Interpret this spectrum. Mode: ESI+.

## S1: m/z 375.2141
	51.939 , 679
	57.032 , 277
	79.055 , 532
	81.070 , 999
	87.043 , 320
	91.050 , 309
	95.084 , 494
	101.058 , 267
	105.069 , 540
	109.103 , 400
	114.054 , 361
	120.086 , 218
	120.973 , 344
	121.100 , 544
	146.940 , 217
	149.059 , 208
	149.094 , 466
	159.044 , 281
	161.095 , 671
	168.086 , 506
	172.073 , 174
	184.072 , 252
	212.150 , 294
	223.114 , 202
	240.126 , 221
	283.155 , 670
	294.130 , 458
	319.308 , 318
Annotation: Ion formula probably C20H32NaO5+. It comes off at 1.0 min.

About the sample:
Species: Tunicata
Acquired on: 6545 Q-TOF LC/MS
Preparation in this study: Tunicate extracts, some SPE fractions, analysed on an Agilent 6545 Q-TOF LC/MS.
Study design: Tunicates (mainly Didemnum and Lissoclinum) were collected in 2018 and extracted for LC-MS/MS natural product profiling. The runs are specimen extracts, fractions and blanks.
Method: Agilent 6545 Q-TOF LC/MS
Material: tunicate
Data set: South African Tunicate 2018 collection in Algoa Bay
